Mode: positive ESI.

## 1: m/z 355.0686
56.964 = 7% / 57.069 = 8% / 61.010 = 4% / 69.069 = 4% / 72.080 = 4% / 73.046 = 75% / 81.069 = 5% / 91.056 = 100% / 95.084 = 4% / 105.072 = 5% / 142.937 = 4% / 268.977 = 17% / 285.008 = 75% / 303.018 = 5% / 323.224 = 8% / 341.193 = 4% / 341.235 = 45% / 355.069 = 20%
Reads as metal adduct ion. (p = 0.97). Elutes at 1055 s.

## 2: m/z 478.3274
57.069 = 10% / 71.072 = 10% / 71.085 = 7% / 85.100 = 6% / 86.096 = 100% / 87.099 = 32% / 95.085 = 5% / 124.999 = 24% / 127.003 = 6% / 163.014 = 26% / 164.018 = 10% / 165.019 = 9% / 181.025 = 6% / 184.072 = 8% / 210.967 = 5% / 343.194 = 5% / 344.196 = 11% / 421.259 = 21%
Likely the lipid LPC 16:0 (C24H50NO7P, [M+H-H2O]+). (p = 0.87). Elutes at 1053 s.
Fragment ions: m/z 57.069 C4H9+; m/z 71.085 C5H11+; m/z 85.100 C6H13+; m/z 86.096 C5H12N+; m/z 95.085 C7H11+; m/z 124.999 C2H6O4P+; m/z 163.014 C5H8O4P+; m/z 181.025 C5H10O5P+; m/z 184.072 C5H15NO4P+

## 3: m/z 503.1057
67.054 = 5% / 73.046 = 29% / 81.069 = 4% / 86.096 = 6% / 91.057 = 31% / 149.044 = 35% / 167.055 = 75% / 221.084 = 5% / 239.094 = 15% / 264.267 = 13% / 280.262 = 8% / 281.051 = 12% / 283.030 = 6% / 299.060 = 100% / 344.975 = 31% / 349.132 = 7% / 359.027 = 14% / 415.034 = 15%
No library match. Formula: undetermined. By mass alone: 167.055 C6H7N4O2+, 149.044 C6H5N4O+, 86.096 C5H12N+. Elutes at 1056 s.

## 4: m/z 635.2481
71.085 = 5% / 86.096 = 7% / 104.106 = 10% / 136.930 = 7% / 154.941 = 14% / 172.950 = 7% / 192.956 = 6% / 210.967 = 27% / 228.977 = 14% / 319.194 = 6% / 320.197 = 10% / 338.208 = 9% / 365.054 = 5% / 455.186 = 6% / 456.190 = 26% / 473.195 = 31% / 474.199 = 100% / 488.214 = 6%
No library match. Formula: undetermined. Mass differences fit C6H10O5 to 473.195. By mass alone: 104.106 C5H14NO+, 86.096 C5H12N+. Elutes at 1056 s.

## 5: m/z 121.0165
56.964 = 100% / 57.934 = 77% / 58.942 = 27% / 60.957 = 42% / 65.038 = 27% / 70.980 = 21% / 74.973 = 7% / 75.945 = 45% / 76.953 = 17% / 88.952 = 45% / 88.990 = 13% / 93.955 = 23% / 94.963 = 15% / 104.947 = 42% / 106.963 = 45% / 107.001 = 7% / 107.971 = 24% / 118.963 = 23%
Reads as inorganic or metal-containing ion. (p = 0.80). Elutes at 1058 s.

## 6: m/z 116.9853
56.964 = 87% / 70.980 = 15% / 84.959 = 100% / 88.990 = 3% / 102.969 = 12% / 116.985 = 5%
Reads as inorganic or metal-containing ion. (p = 0.80). Elutes at 1056 s.

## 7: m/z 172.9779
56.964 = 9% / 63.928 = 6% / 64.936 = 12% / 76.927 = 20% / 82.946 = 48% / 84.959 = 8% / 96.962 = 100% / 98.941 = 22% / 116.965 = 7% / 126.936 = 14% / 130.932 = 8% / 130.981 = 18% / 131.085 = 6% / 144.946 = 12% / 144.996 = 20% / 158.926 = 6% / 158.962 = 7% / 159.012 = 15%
Reads as inorganic or metal-containing ion. (p = 0.80). Elutes at 1056 s.

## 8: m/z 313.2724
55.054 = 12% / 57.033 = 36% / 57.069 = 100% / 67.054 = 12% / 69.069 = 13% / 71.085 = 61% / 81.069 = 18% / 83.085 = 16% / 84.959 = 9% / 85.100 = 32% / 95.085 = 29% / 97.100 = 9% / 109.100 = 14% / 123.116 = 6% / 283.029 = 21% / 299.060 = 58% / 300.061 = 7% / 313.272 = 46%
Tentatively the lipid MG 16:0 (C19H38O4, [M+H-H2O]+). (p = 0.63). Elutes at 1055 s.
Fragment ions: m/z 55.054 C4H7+; m/z 57.033 C3H5O+; m/z 57.069 C4H9+; m/z 67.054 C5H7+; m/z 69.069 C5H9+; m/z 71.085 C5H11+; m/z 81.069 C6H9+; m/z 83.085 C6H11+; m/z 85.100 C6H13+; m/z 95.085 C7H11+; m/z 97.100 C7H13+; m/z 109.100 C8H13+; m/z 123.116 C9H15+ (C10H22O3 lost); m/z 313.272 C19H37O3+ (precursor)

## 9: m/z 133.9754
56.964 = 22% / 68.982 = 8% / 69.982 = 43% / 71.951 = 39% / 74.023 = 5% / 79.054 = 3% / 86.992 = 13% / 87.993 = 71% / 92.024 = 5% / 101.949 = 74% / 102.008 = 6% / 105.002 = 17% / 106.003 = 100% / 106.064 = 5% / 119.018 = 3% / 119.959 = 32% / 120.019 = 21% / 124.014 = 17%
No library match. Formula: undetermined. Mass differences fit CH4O to 101.949. Elutes at 1056 s.

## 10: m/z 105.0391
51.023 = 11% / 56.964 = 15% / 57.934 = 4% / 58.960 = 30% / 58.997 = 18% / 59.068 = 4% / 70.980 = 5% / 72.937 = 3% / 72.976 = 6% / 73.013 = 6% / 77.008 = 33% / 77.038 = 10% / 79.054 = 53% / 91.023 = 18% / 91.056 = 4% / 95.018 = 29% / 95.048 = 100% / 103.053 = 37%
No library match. Formula: undetermined. Mass differences fit C2H4 to 77.008, C2H6O to 58.997. Elutes at 1053 s.

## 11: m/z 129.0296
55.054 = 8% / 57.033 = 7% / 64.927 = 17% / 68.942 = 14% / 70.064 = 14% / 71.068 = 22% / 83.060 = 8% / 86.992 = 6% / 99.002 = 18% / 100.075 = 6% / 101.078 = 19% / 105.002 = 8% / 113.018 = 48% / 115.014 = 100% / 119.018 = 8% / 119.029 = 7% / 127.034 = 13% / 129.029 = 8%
Likely magnesium adduct ion: MgC6H5N2+. (p = 0.91). Elutes at 1055 s.

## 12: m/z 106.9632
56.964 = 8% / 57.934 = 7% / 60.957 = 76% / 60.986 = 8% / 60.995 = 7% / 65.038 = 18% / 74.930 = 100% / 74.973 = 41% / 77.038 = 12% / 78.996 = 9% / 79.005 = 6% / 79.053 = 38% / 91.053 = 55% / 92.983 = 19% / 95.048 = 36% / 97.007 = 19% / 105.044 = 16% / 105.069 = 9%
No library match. Formula: undetermined. Mass differences fit CH2O2 to 60.957. Elutes at 1055 s.

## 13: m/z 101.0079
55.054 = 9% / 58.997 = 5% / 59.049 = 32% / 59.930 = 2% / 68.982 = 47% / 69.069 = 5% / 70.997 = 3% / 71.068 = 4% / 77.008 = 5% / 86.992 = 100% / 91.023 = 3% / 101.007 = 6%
Likely magnesium adduct ion: MgC2H5O3+. (p = 0.97). Elutes at 1057 s.

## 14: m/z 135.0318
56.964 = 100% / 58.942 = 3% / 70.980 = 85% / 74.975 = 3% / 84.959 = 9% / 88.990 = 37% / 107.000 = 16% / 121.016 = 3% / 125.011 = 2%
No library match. Formula: undetermined. Mass differences fit C2H4 to 107.000, C2H6O to 88.990. Elutes at 1053 s.

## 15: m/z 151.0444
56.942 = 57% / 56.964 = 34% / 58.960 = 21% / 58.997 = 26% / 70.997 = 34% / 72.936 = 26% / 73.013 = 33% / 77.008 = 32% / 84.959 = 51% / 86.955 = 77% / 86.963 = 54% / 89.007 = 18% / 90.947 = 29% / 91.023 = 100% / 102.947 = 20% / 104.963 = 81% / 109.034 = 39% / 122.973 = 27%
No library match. Formula: undetermined. Mass differences fit C2H2O to 109.034, C2H4O2 to 91.023. Elutes at 1053 s.

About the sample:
Organism: Homo sapiens
MS platform: Orbitrap Fusion Lumos
Run details: group: suite 1 material A; method: C18 HSS T3, positive mode; extract: cold ethanol protein precipitation; material: plasma (NIST RM 8231 suite)
Dataset: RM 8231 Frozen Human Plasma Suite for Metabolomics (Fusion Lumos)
